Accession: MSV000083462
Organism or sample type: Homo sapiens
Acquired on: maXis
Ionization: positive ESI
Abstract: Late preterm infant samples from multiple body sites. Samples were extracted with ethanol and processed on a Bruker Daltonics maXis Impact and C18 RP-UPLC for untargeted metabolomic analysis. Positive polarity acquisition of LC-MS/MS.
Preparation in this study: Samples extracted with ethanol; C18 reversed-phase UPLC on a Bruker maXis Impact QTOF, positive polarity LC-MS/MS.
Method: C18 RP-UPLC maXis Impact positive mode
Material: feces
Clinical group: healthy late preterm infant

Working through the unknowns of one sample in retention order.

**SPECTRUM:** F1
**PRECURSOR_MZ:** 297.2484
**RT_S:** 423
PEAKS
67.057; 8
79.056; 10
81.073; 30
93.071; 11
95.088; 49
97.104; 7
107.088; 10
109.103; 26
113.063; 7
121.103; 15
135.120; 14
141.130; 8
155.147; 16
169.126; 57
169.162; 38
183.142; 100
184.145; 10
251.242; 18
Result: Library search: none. No formula scored well. Losses from the precursor: CH2O2 to 251.242. By mass alone: 93.071 C7H9+, 79.056 C6H7+.

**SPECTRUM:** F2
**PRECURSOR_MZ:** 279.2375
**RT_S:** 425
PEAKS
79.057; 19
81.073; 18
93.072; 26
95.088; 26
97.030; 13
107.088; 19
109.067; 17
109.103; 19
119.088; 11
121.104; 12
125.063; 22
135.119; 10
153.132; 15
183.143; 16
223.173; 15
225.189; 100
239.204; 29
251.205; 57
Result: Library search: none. No formula scored well. Losses from the precursor: C2H4 to 251.205, C4H8 to 223.173.

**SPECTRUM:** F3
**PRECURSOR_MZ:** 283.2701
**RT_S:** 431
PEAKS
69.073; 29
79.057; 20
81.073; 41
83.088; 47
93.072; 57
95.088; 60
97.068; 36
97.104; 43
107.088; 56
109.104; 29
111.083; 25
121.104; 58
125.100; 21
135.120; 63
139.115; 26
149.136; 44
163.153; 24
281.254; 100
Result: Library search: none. No formula scored well.

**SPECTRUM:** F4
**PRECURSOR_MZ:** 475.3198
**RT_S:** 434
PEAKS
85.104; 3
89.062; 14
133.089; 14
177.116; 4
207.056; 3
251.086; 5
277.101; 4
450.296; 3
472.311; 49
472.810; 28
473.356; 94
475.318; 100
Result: Tentative composition C27H43N2O5+. This spectrum alone may not be enough to confirm it.

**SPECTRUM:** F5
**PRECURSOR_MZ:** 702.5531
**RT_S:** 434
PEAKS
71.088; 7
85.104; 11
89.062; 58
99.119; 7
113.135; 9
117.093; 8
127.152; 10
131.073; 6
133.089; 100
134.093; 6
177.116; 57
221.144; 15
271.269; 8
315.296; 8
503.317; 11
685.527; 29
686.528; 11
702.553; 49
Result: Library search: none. No formula scored well. Losses from the precursor: NH3 to 685.527. By mass alone: 117.093 C6H13O2+.

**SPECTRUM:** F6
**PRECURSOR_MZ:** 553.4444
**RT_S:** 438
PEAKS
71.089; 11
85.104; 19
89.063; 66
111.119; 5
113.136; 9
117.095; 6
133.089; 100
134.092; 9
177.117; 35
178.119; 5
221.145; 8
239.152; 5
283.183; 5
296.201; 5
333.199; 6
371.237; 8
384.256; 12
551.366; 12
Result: Tentative composition C28H61N2O8+. Another ion of the same compound would help confirm this. Estimated probability 0.88.
Peaks: 111.119 = C8H15+ | 239.152 = C10H23O6+ | 296.201 = C20H26NO+ | 371.237 = C15H35N2O8+ | 384.256 = C17H38NO8+

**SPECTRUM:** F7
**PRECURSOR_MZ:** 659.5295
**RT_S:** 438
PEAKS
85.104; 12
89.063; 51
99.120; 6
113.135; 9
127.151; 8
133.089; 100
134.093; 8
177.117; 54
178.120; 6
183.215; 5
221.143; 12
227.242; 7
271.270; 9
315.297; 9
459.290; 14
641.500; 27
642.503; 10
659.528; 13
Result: Tentative composition C39H72NaO6+. This spectrum alone may not be enough to confirm it. Some main peaks are unassigned, so the spectrum may be mixed.

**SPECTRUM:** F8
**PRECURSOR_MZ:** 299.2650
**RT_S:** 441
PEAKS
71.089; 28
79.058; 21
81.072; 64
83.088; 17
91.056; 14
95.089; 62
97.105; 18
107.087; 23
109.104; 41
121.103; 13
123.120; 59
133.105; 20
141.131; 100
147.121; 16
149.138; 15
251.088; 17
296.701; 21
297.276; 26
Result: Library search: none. No formula scored well. By mass alone: 83.088 C6H11+.

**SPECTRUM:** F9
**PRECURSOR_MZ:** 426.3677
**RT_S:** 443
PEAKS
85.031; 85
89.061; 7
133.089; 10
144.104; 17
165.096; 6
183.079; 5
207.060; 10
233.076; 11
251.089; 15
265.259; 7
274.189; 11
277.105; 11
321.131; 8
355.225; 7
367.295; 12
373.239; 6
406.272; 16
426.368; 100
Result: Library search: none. No formula scored well. Losses from the precursor: C3H9N to 367.295. By mass alone: 144.104 C7H14NO2+, 89.061 C4H9O2+.

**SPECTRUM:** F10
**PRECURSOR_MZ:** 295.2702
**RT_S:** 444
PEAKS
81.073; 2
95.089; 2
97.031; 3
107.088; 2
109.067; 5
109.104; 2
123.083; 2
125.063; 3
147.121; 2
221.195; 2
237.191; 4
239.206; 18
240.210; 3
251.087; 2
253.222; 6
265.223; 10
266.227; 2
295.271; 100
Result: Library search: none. No formula scored well. Losses from the precursor: C3H6 to 253.222, C4H8 to 239.206.

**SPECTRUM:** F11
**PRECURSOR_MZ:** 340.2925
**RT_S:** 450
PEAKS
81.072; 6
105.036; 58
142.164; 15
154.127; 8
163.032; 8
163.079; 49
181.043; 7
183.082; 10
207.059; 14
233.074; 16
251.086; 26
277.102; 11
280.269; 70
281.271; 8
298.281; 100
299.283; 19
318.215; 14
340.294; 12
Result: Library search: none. No formula scored well. Losses from the precursor: C2H2O to 298.281, C2H4O2 to 280.269.

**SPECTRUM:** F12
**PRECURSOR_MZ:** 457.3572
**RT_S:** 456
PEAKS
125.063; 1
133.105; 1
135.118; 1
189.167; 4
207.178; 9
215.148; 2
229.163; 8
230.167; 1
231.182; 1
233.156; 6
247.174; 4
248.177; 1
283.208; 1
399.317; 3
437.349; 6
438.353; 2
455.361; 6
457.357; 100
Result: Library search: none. No formula scored well. Losses from the precursor: HF to 437.349.

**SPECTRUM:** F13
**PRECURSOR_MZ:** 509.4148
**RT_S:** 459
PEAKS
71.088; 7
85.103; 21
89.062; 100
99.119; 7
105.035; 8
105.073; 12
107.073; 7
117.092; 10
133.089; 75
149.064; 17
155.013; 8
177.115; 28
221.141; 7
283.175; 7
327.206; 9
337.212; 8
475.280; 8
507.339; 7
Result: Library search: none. No formula scored well. By mass alone: 89.062 C4H9O2+, 85.103 C6H13+.

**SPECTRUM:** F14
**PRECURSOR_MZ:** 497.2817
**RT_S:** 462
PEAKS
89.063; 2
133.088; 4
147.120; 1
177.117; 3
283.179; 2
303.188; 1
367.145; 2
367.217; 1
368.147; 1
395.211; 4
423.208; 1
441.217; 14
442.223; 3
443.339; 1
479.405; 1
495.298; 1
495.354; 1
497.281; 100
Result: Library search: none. No formula scored well. Losses from the precursor: C4H8 to 441.217.

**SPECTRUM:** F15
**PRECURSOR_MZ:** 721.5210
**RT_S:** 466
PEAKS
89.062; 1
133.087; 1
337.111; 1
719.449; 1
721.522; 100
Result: Tentative composition C40H74NaO9+. Another ion of the same compound would help confirm this.

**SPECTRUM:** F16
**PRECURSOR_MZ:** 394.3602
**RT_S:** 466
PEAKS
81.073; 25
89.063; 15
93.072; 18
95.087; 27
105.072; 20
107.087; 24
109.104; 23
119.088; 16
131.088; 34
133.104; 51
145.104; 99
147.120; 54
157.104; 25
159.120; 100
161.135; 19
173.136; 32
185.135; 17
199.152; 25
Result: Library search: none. No formula scored well. By mass alone: 107.087 C8H11+, 95.087 C7H11+, 93.072 C7H9+.

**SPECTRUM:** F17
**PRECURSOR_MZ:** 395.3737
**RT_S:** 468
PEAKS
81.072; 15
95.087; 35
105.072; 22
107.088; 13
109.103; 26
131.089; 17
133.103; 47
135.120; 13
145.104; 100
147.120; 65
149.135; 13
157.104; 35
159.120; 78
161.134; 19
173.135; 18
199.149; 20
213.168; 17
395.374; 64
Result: Tentative composition C29H47+. This scan alone may not settle the call. Some main peaks are unassigned, so the spectrum may be mixed.

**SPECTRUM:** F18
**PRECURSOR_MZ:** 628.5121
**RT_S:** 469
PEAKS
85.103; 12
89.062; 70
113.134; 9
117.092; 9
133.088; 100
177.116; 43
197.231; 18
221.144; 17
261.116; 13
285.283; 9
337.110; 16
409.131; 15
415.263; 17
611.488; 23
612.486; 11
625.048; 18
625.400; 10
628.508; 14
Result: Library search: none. No formula scored well. Losses from the precursor: NH3 to 611.488. By mass alone: 113.134 C8H17+, 89.062 C4H9O2+, 85.103 C6H13+.

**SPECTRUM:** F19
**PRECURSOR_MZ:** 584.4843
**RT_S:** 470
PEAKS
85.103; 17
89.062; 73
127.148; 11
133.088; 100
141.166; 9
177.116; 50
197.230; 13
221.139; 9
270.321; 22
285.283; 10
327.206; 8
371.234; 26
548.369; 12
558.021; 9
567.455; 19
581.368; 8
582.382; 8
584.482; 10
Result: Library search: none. No formula scored well. Losses from the precursor: NH3 to 567.455. By mass alone: 127.148 C9H19+, 89.062 C4H9O2+, 85.103 C6H13+.

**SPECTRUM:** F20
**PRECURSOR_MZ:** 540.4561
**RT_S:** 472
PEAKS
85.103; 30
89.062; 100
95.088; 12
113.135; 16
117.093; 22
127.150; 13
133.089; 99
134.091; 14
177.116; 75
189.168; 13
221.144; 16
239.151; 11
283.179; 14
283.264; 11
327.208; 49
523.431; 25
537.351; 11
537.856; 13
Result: Tentative composition C29H58N5O4+. This spectrum alone may not be enough to confirm it. Estimated probability 0.61.
Peaks: 85.103 = C6H13+ | 95.088 = C7H11+ | 117.093 = C6H13O2+ | 127.150 = C9H19+ | 239.151 = C11H19N4O2+ | 283.264 = C18H35O2+ | 327.208 = C15H27N4O4+

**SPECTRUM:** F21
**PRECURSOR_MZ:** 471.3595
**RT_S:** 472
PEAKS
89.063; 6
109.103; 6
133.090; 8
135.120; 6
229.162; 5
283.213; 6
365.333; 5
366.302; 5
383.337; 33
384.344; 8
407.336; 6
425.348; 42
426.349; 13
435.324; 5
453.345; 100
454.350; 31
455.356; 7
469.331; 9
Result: Tentative composition C29H47N2O3+. This scan alone may not settle the call.

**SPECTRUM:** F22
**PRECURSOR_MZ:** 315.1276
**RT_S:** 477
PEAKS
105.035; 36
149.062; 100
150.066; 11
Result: [M+H]+ of C18H18O5; probably Diethylene glycol dibenzoate, O=C(OCCOCCOC(=O)c1ccccc1)c1ccccc1 or a near isomer. Estimated probability 0.89.
Possible structures for C18H18O5 [M+H]+ (probability): Diethylene glycol dibenzoate, O=C(OCCOCCOC(=O)c1ccccc1)c1ccccc1, p=0.45 | other, p=0.55
Peaks: 105.035 = C7H5O+ | 149.062 = C9H9O2+

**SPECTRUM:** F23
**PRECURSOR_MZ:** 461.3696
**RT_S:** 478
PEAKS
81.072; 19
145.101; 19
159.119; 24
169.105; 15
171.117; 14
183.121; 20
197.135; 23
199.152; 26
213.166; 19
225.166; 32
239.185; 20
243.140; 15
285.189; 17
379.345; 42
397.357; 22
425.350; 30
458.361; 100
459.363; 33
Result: Tentative composition C29H49O4+. This scan alone may not settle the call. Some main peaks are unassigned, so the spectrum may be mixed.

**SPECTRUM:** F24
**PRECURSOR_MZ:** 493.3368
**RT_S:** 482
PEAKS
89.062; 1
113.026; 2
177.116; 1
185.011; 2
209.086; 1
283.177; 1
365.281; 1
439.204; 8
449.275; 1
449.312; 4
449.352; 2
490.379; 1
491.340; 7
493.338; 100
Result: Tentative composition C29H46N2NaO3+. Another ion of the same compound would help confirm this. Estimated probability 0.52.
Peaks: 283.177 = C16H24N2NaO+ | 449.275 = C26H38N2NaO3+ loss of C3H8 | 449.312 = C27H42N2NaO2+ loss of C2H4O | 449.352 = C28H46N2NaO+ loss of CO2 | 493.338 = precursor

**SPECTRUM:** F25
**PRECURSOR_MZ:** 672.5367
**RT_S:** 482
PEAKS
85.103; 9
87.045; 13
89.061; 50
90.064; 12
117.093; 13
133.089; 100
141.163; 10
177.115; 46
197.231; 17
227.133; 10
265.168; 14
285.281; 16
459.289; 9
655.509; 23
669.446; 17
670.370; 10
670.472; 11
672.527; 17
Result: Tentative composition C34H74NO11+. This scan alone may not settle the call. Estimated probability 0.70.
Peaks: 85.103 = C6H13+ | 87.045 = C4H7O2+ | 89.061 = C4H9O2+ | 117.093 = C6H13O2+ | 141.163 = C10H21+ | 265.168 = C12H25O6+ | 285.281 = C18H37O2+ | 655.509 = C34H71O11+ loss of NH3 | 672.527 = precursor
